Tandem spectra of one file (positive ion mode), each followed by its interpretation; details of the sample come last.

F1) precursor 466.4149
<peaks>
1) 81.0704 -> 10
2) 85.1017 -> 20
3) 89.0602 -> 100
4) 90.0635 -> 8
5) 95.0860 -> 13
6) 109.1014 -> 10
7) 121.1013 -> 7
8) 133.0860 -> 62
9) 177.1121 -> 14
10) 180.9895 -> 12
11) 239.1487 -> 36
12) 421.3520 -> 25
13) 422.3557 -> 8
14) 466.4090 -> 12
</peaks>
Low-mass fragments fit 109.1014 C8H13+, 95.0860 C7H11+, 89.0602 C4H9O2+, 85.1017 C6H13+, 81.0704 C6H9+. Often a marker: 89.0602 (polyethylene glycol unit); isomers are possible. No confident formula. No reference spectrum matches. Eluted at 342 s.

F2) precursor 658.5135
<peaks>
1) 81.0705 -> 8 C6H9+
2) 83.0861 -> 6 C6H11+
3) 85.1017 -> 19 C6H13+
4) 87.0446 -> 9 C4H7O2+
5) 89.0602 -> 100 C4H9O2+
6) 90.0634 -> 5
7) 95.0860 -> 9 C7H11+
8) 97.1016 -> 8 C7H13+
9) 107.0858 -> 6 C8H11+
10) 109.1015 -> 6 C8H13+
11) 117.0912 -> 9 C6H13O2+
12) 125.0963 -> 6
13) 133.0860 -> 66
14) 177.1121 -> 22 C8H17O4+
</peaks>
[M+NH4]+ of C33H68O11; a weak lead is C13-Alcohol-10-ethoxylate, CCCCCCCCCCCCCOCCOCCOCCOCCOCCOCCOCCOCCOCCOCCO or something close to it. Estimated probability 0.52. Eluted at 342 s.
Ranked candidates for C33H68O11 [M+NH4]+: C13-Alcohol-10-ethoxylate, CCCCCCCCCCCCCOCCOCCOCCOCCOCCOCCOCCOCCOCCOCCO 0.41; CC(C)CCCCCCCCCCOCCOCCOCCOCCOCCOCCOCCOCCOCCOCCO 0.05; not listed 0.54

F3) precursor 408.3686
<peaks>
1) 81.0704 -> 5 C6H9+
2) 85.1017 -> 27 C6H13+
3) 89.0602 -> 100
4) 90.0634 -> 5
5) 95.0859 -> 5 C7H11+
6) 107.0706 -> 8 C4H11O3+
7) 133.0860 -> 52
8) 134.0893 -> 4
9) 151.0964 -> 9 C6H15O4+
10) 177.1121 -> 11
11) 195.1226 -> 74 C8H19O5+
12) 196.1261 -> 8
13) 391.3415 -> 36 C22H47O5+
14) 392.3453 -> 12
</peaks>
[M+NH4]+ of C22H46O5; a weak lead is 2-[2-[2-(2-tetradecoxyethoxy)ethoxy]ethoxy]ethanol, CCCCCCCCCCCCCCOCCOCCOCCOCCO or something close to it. Estimated probability 0.69. Eluted at 342 s.
Ranked candidates for C22H46O5 [M+NH4]+: 2-[2-[2-(2-tetradecoxyethoxy)ethoxy]ethoxy]ethanol, CCCCCCCCCCCCCCOCCOCCOCCOCCO 0.69; not listed 0.31

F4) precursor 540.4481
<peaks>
1) 81.0704 -> 4
2) 83.0861 -> 4 C6H11+
3) 85.1017 -> 17 C6H13+
4) 87.0445 -> 3
5) 89.0602 -> 100
6) 90.0635 -> 6
7) 97.1015 -> 4
8) 117.0911 -> 4 C6H13O2+
9) 133.0859 -> 67
10) 134.0892 -> 5
11) 177.1120 -> 20
12) 327.2008 -> 22 C14H31O8+
13) 523.4207 -> 10 C28H59O8+
14) 524.4249 -> 4
</peaks>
[M+NH4]+ of C28H58O8; a weak lead is CCCCCCCCCCCCCCOCCOCCOCCOCCOCCOCCOCCO or something close to it. Class: Organooxygen compounds. Estimated probability 0.52. Eluted at 345 s.
Ranked candidates for C28H58O8 [M+NH4]+: CCCCCCCCCCCCCCOCCOCCOCCOCCOCCOCCOCCO 0.52; not listed 0.48

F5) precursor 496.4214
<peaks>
1) 85.1017 -> 17 C6H13+
2) 89.0602 -> 100
3) 90.0635 -> 5
4) 97.1016 -> 4
5) 133.0859 -> 61
6) 134.0892 -> 5
7) 177.1120 -> 19
8) 195.1223 -> 4
9) 239.1483 -> 4
10) 283.1747 -> 32 C12H27O7+
11) 284.1780 -> 6
12) 285.2787 -> 3
13) 479.3940 -> 15 C26H55O7+
14) 480.3979 -> 6
</peaks>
Likely formula C26H54O7 ([M+NH4]+, ion C26H58NO7+). This scan alone may not settle the call. Estimated probability 0.82. Eluted at 345 s.
Ranked candidates for C26H54O7 [M+NH4]+: 3,6,9,12,15,18-Hexaoxadotriacontan-1-ol, CCCCCCCCCCCCCCOCCOCCOCCOCCOCCOCCO 0.28; CCCCCCCCCCCCC(C)OCCOCCOCCOCCOCCOCCO (in silico) 0.05; not listed 0.67

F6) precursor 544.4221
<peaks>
1) 81.0705 -> 28 C6H9+
2) 85.1017 -> 27 C6H13+
3) 89.0602 -> 100
4) 95.0860 -> 30 C7H11+
5) 109.1015 -> 34 C8H13+
6) 121.0649 -> 51 C8H9O+
7) 133.0859 -> 70
8) 165.0909 -> 44 C10H13O2+
9) 209.1171 -> 26 C12H17O3+
10) 223.0600 -> 36 C11H11O5+
11) 251.0547 -> 63
12) 269.0656 -> 28
13) 325.1274 -> 28
14) 359.2060 -> 54 C18H31O7+
</peaks>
Likely formula C30H54O7 ([M+NH4]+, ion C30H58NO7+). This scan alone may not settle the call. Estimated probability 0.85. Eluted at 346 s.

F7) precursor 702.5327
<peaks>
1) 81.0704 -> 19 C6H9+
2) 83.0861 -> 17 C6H11+
3) 85.1017 -> 27 C6H13+
4) 89.0602 -> 100 C4H9O2+
5) 93.0703 -> 12 C7H9+
6) 95.0860 -> 23 C7H11+
7) 97.1016 -> 24 C7H13+
8) 107.0858 -> 18 C8H11+
9) 109.1015 -> 18 C8H13+
10) 125.0962 -> 33
11) 133.0860 -> 61
12) 177.1120 -> 20 C8H17O4+
13) 189.1121 -> 23 C9H17O4+
14) 227.1274 -> 29 C12H19O4+
</peaks>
Ion formula probably C35H76NO12+. This scan alone may not settle the call. Estimated probability 0.71. Eluted at 346 s.

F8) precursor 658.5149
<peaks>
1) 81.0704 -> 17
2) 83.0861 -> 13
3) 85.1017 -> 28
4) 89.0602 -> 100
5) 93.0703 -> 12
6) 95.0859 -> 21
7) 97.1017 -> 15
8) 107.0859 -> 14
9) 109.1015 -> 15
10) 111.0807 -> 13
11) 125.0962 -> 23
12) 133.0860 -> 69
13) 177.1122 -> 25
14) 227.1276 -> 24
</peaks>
Low-mass fragments fit 111.0807 C7H11O+, 109.1015 C8H13+, 107.0859 C8H11+, 97.1017 C7H13+, 95.0859 C7H11+, 93.0703 C7H9+, 89.0602 C4H9O2+, 85.1017 C6H13+, 83.0861 C6H11+, 81.0704 C6H9+. Often a marker: 89.0602 (polyethylene glycol unit); isomers are possible. No confident formula. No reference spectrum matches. Eluted at 348 s.

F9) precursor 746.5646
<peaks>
1) 81.0705 -> 23 C6H9+
2) 83.0861 -> 16 C6H11+
3) 85.1017 -> 29 C6H13+
4) 87.0445 -> 17 C4H7O2+
5) 89.0602 -> 100 C4H9O2+
6) 95.0495 -> 15 C6H7O+
7) 95.0861 -> 28 C7H11+
8) 97.1016 -> 16 C7H13+
9) 107.0858 -> 19 C8H11+
10) 109.1015 -> 20 C8H13+
11) 125.0963 -> 23
12) 133.0860 -> 73
13) 177.1142 -> 20 C11H15NO+•
14) 227.1270 -> 20 C12H19O4+
</peaks>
Ion formula probably C37H80NO13+. This scan alone may not settle the call. Estimated probability 0.65. Eluted at 348 s.

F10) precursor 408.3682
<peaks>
1) 81.0704 -> 4 C6H9+
2) 83.0861 -> 4 C6H11+
3) 85.1017 -> 18 C6H13+
4) 89.0602 -> 100
5) 90.0634 -> 4
6) 97.1016 -> 4
7) 107.0706 -> 8 C4H11O3+
8) 133.0860 -> 46
9) 151.0964 -> 7 C6H15O4+
10) 177.1121 -> 11
11) 195.1226 -> 45 C8H19O5+
12) 196.1260 -> 5
13) 391.3415 -> 36 C22H47O5+
14) 392.3461 -> 11
</peaks>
[M+NH4]+ of C22H46O5; a weak lead is 2-[2-[2-(2-tetradecoxyethoxy)ethoxy]ethoxy]ethanol, CCCCCCCCCCCCCCOCCOCCOCCOCCO or something close to it. Estimated probability 0.69. Eluted at 348 s.
Ranked candidates for C22H46O5 [M+NH4]+: 2-[2-[2-(2-tetradecoxyethoxy)ethoxy]ethoxy]ethanol, CCCCCCCCCCCCCCOCCOCCOCCOCCO 0.69; not listed 0.31

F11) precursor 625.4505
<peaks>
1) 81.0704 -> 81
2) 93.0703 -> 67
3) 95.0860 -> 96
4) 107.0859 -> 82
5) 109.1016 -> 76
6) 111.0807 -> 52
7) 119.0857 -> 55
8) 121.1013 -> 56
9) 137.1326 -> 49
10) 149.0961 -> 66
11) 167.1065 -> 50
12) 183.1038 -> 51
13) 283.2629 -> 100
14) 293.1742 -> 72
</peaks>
Low-mass fragments fit 137.1326 C10H17+, 119.0857 C9H11+, 111.0807 C7H11O+, 109.1016 C8H13+, 107.0859 C8H11+, 95.0860 C7H11+, 93.0703 C7H9+, 81.0704 C6H9+. Candidate ion formulas, none certain: C32H65O11+, score 0.33. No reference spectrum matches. Eluted at 348 s.

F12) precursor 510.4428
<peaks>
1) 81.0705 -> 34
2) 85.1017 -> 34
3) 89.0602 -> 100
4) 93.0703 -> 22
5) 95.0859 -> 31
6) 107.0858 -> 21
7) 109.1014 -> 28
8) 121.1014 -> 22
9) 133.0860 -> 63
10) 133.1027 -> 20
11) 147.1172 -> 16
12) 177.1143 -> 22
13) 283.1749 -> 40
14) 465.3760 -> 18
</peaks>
Low-mass fragments fit 147.1172 C11H15+, 109.1014 C8H13+, 107.0858 C8H11+, 95.0859 C7H11+, 93.0703 C7H9+, 89.0602 C4H9O2+, 85.1017 C6H13+, 81.0705 C6H9+. Often a marker: 89.0602 (polyethylene glycol unit); isomers are possible. No confident formula. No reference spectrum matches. Eluted at 349 s.

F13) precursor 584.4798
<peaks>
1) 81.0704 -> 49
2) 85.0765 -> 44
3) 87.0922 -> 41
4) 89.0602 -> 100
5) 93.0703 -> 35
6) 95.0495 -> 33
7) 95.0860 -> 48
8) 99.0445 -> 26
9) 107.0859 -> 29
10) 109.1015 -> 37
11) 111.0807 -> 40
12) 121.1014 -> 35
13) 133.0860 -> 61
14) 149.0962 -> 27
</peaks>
Low-mass fragments fit 111.0807 C7H11O+, 109.1015 C8H13+, 107.0859 C8H11+, 99.0445 C5H7O2+, 95.0860 C7H11+, 95.0495 C6H7O+, 93.0703 C7H9+, 89.0602 C4H9O2+, 87.0922 C4H11N2+, 85.0765 C4H9N2+, 81.0704 C6H9+. Often a marker: 89.0602 (polyethylene glycol unit); isomers are possible. No confident formula. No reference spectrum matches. Eluted at 350 s.

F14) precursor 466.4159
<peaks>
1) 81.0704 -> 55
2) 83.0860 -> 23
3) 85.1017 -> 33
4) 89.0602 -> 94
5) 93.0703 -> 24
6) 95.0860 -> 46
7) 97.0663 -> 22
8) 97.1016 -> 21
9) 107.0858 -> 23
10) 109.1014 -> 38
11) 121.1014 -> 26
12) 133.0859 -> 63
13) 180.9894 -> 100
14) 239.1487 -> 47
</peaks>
Low-mass fragments fit 109.1014 C8H13+, 107.0858 C8H11+, 97.1016 C7H13+, 95.0860 C7H11+, 93.0703 C7H9+, 89.0602 C4H9O2+, 85.1017 C6H13+, 83.0860 C6H11+, 81.0704 C6H9+. Often a marker: 89.0602 (polyethylene glycol unit); isomers are possible. No confident formula. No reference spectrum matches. Eluted at 350 s.

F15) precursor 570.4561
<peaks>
1) 81.0704 -> 33 C6H9+
2) 85.1017 -> 33 C6H13+
3) 89.0602 -> 100 C4H9O2+
4) 95.0860 -> 27 C7H11+
5) 109.1015 -> 22 C8H13+
6) 133.0876 -> 67
7) 133.1028 -> 24
8) 161.0961 -> 17 C11H13O+
9) 177.1145 -> 25 C11H15NO+•
10) 193.1252 -> 22
11) 209.1171 -> 31 C12H17O3+
12) 299.1485 -> 49
13) 313.2733 -> 71 C19H37O3+
14) 537.3781 -> 53
</peaks>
Ion formula probably C29H64NO9+. Estimated probability 0.53. Eluted at 350 s.

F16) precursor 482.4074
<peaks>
1) 81.0705 -> 41 C6H9+
2) 83.0861 -> 44 C6H11+
3) 85.1017 -> 41 C6H13+
4) 89.0602 -> 82
5) 95.0859 -> 44 C7H11+
6) 97.1016 -> 97 C7H13+
7) 107.0858 -> 29 C8H11+
8) 109.1014 -> 29 C8H13+
9) 125.0962 -> 100
10) 133.0859 -> 53
11) 189.1120 -> 79 C9H17O4+
12) 227.1274 -> 34 C12H19O4+
13) 283.1747 -> 26 C12H27O7+
14) 465.3796 -> 17 C25H53O7+
</peaks>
Likely formula C25H52O7 ([M+NH4]+, ion C25H56NO7+). This scan alone may not settle the call. Estimated probability 0.72. Eluted at 351 s.
Ranked candidates for C25H52O7 [M+NH4]+: CCCCCCCCCCCCCOCCOCCOCCOCCOCCOCCO 0.28; CC(C)CCCCCCCCCCOCCOCCOCCOCCOCCOCCO 0.09; not listed 0.63

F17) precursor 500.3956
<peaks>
1) 81.0705 -> 89 C6H9+
2) 95.0860 -> 30 C7H11+
3) 97.1016 -> 25 C7H13+
4) 101.0601 -> 32 C5H9O2+
5) 125.0962 -> 24
6) 149.0961 -> 23
7) 167.1066 -> 36 C10H15O2+
8) 191.1065 -> 49 C12H15O2+
9) 209.1170 -> 100 C12H17O3+
10) 227.1276 -> 56 C12H19O4+
11) 313.2736 -> 27 C19H37O3+
12) 401.2239 -> 32
13) 465.3578 -> 23 C28H49O5+
14) 483.3676 -> 24 C28H51O6+
</peaks>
Likely formula C28H50O6 ([M+NH4]+, ion C28H54NO6+). Estimated probability 0.76. Eluted at 353 s.

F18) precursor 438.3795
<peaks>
1) 81.0704 -> 26 C6H9+
2) 85.1017 -> 29 C6H13+
3) 89.0602 -> 100
4) 95.0859 -> 27 C7H11+
5) 107.0859 -> 11 C8H11+
6) 109.1014 -> 16 C8H13+
7) 121.1014 -> 12
8) 123.1170 -> 12 C9H15+
9) 133.0860 -> 78
10) 137.1342 -> 13
11) 177.1119 -> 17
12) 239.1486 -> 53 C10H23O6+
13) 421.3521 -> 36 C23H49O6+
14) 422.3546 -> 12
</peaks>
Ion formula probably C23H52NO6+. This scan alone may not settle the call. Estimated probability 0.65. Eluted at 354 s.
Ranked candidates for C23H48O6 [M+NH4]+: 2-[2-[2-[2-(2-tridecoxyethoxy)ethoxy]ethoxy]ethoxy]ethanol, CCCCCCCCCCCCCOCCOCCOCCOCCOCCO 0.20; not listed 0.80

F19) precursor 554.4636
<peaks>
1) 81.0704 -> 17 C6H9+
2) 83.0860 -> 11 C6H11+
3) 85.1018 -> 23 C6H13+
4) 89.0602 -> 100
5) 93.0702 -> 12 C7H9+
6) 95.0860 -> 18 C7H11+
7) 97.1018 -> 11 C7H13+
8) 99.0445 -> 15 C5H7O2+
9) 111.0806 -> 10 C7H11O+
10) 133.0860 -> 61
11) 177.1123 -> 21
12) 193.1226 -> 11 C12H17O2+
13) 313.2736 -> 15
14) 327.2012 -> 13 C14H31O8+
</peaks>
Likely formula C29H60O8 ([M+NH4]+, ion C29H64NO8+). This scan alone may not settle the call. Estimated probability 0.85. Eluted at 355 s.

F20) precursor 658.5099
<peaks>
1) 81.0705 -> 30 C6H9+
2) 83.0860 -> 19 C6H11+
3) 85.1017 -> 28 C6H13+
4) 89.0602 -> 100 C4H9O2+
5) 93.0704 -> 18 C7H9+
6) 95.0860 -> 33 C7H11+
7) 97.1016 -> 19 C7H13+
8) 107.0858 -> 22 C8H11+
9) 109.1014 -> 23 C8H13+
10) 111.0807 -> 24 C7H11O+
11) 125.0962 -> 27
12) 133.0860 -> 62
13) 177.1143 -> 22 C11H15NO+•
14) 227.1270 -> 26 C12H19O4+
</peaks>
Ion formula probably C33H72NO11+. This scan alone may not settle the call. Estimated probability 0.81. Eluted at 355 s.

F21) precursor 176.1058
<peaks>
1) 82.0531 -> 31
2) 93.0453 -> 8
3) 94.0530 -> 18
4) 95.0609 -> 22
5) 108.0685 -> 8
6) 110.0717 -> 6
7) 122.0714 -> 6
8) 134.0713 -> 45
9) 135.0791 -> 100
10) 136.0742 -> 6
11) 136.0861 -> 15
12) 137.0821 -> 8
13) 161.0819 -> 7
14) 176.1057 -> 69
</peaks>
Ion formula probably C11H14NO+. The call may need more than this one scan. Eluted at 356 s.

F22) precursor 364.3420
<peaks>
1) 81.0706 -> 5 C6H9+
2) 85.1017 -> 17 C6H13+
3) 89.0602 -> 100
4) 90.0636 -> 5
5) 95.0859 -> 5 C7H11+
6) 97.1016 -> 5 C7H13+
7) 107.0707 -> 8 C4H11O3+
8) 109.0653 -> 4 C7H9O+
9) 109.1015 -> 18 C8H13+
10) 133.0860 -> 27
11) 151.0965 -> 70 C6H15O4+
12) 152.1001 -> 5
13) 347.3152 -> 18 C20H43O4+
14) 348.3181 -> 5
</peaks>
[M+NH4]+ of C20H42O4; a weak lead is 2-[2-(2-tetradecoxyethoxy)ethoxy]ethanol, CCCCCCCCCCCCCCOCCOCCOCCO or something close to it. Class: Organooxygen compounds. Estimated probability 0.60. Eluted at 357 s.
Ranked candidates for C20H42O4 [M+NH4]+: 2-[2-(2-tetradecoxyethoxy)ethoxy]ethanol, CCCCCCCCCCCCCCOCCOCCOCCO 0.60; not listed 0.40

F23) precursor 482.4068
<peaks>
1) 81.0705 -> 31 C6H9+
2) 85.1017 -> 27 C6H13+
3) 89.0602 -> 100
4) 95.0860 -> 16 C7H11+
5) 97.1015 -> 15 C7H13+
6) 99.0444 -> 32 C5H7O2+
7) 133.0859 -> 67
8) 167.1065 -> 20 C10H15O2+
9) 175.1114 -> 15 C12H15O+
10) 177.1122 -> 20
11) 193.1223 -> 25 C12H17O2+
12) 209.1171 -> 43 C12H17O3+
13) 283.1749 -> 31 C12H27O7+
14) 465.3752 -> 19
</peaks>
Likely formula C25H52O7 ([M+NH4]+, ion C25H56NO7+). This scan alone may not settle the call. Estimated probability 0.76. Eluted at 358 s.
Ranked candidates for C25H52O7 [M+NH4]+: CCCCCCCCCCCCCOCCOCCOCCOCCOCCOCCO 0.28; CC(C)CCCCCCCCCCOCCOCCOCCOCCOCCOCCO 0.09; not listed 0.63

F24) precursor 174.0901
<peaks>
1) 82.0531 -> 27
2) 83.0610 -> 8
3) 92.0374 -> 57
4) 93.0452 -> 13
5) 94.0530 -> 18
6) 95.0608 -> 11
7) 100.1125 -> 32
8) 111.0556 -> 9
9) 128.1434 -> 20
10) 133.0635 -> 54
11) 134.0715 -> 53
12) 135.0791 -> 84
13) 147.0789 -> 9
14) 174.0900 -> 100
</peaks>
Mass differences fit HCN to 147.0789. No confident formula. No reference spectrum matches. Eluted at 360 s.

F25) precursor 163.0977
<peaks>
1) 81.0453 -> 31 C4H5N2+
2) 82.0531 -> 24
3) 83.0609 -> 10 C4H7N2+
4) 95.0608 -> 10 C5H7N2+
5) 97.0764 -> 9 C5H9N2+
6) 105.0338 -> 100
7) 106.0371 -> 9
8) 113.9639 -> 8
9) 122.0715 -> 81 C6H8N3+
10) 123.0792 -> 29
11) 124.0870 -> 10 C6H10N3+
12) 136.0869 -> 25 C7H10N3+
13) 140.0817 -> 11
14) 163.0976 -> 74 precursor
</peaks>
The ion is C8H11N4+. Estimated probability 1.00. Eluted at 360 s.

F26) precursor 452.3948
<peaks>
1) 83.0861 -> 5 C6H11+
2) 85.1026 -> 18
3) 89.0602 -> 100
4) 90.0645 -> 5
5) 95.0859 -> 7 C7H11+
6) 97.1016 -> 7 C7H13+
7) 109.1016 -> 5 C8H13+
8) 133.0860 -> 53
9) 151.0985 -> 5
10) 177.1121 -> 11
11) 179.1090 -> 4
12) 239.1488 -> 19 C10H23O6+
13) 435.3682 -> 27 C24H51O6+
14) 436.3722 -> 9
</peaks>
[M+NH4]+ of C24H50O6; a weak lead is CCCCCCCCCCCCCCOCCOCCOCCOCCOCCO or something close to it. Class: Organooxygen compounds. Estimated probability 0.53. Eluted at 361 s.
Ranked candidates for C24H50O6 [M+NH4]+: CCCCCCCCCCCCCCOCCOCCOCCOCCOCCO 0.53; not listed 0.47

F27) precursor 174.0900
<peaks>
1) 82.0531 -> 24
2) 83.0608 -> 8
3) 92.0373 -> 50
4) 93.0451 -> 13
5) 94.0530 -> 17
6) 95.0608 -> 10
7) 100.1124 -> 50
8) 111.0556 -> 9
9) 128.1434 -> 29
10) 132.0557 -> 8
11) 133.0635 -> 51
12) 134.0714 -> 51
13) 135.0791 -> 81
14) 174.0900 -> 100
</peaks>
Low-mass fragments fit 132.0557 C7H6N3+, 95.0608 C5H7N2+. No confident formula. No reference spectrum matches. Eluted at 367 s.

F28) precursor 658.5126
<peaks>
1) 81.0705 -> 20 C6H9+
2) 85.0764 -> 16
3) 85.1017 -> 26 C6H13+
4) 89.0602 -> 100 C4H9O2+
5) 95.0860 -> 28 C7H11+
6) 107.0858 -> 16 C8H11+
7) 109.1014 -> 15 C8H13+
8) 111.0809 -> 13 C7H11O+
9) 125.0961 -> 19
10) 133.0860 -> 70
11) 149.0962 -> 14
12) 177.1123 -> 20 C8H17O4+
13) 227.1275 -> 16 C12H19O4+
14) 313.2743 -> 16 C19H37O3+
</peaks>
[M+NH4]+ of C33H68O11; a weak lead is C13-Alcohol-10-ethoxylate, CCCCCCCCCCCCCOCCOCCOCCOCCOCCOCCOCCOCCOCCOCCO or something close to it. This scan alone may not settle the call. Estimated probability 0.50. Eluted at 367 s.
Ranked candidates for C33H68O11 [M+NH4]+: C13-Alcohol-10-ethoxylate, CCCCCCCCCCCCCOCCOCCOCCOCCOCCOCCOCCOCCOCCOCCO 0.29; CC(C)CCCCCCCCCCOCCOCCOCCOCCOCCOCCOCCOCCOCCOCCO 0.03; not listed 0.68

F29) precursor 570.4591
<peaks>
1) 81.0712 -> 10
2) 85.0767 -> 9
3) 85.1017 -> 26 C6H13+
4) 89.0602 -> 100 C4H9O2+
5) 90.0645 -> 7
6) 109.1025 -> 6
7) 111.0818 -> 8
8) 117.0925 -> 8
9) 133.0859 -> 77
10) 151.1136 -> 7
11) 177.1121 -> 23 C8H17O4+
12) 193.1220 -> 8 C12H17O2+
13) 371.2274 -> 12 C16H35O9+
14) 553.4281 -> 12
</peaks>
Likely formula C29H60O9 ([M+NH4]+, ion C29H64NO9+). This scan alone may not settle the call. Estimated probability 0.71. Eluted at 369 s.
Ranked candidates for C29H60O9 [M+NH4]+: CCCCCCCCCCCC(C)OCCOCCOCCOCCOCCOCCOCCOCCO 0.19; CCCCCCCCCCCCCOCCOCCOCCOCCOCCOCCOCCOCCO 0.10; CCCCCCCCCCC(CC)OCCOCCOCCOCCOCCOCCOCCOCCO (in silico) 0.03; not listed 0.68

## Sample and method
Listed for the study as a whole: Homo sapiens, environmental samples
Mass spectrometer: Orbitrap (Q-Exactive)
Preparation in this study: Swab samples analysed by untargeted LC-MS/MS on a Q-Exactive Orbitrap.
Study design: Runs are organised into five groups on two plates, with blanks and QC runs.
Material: swab
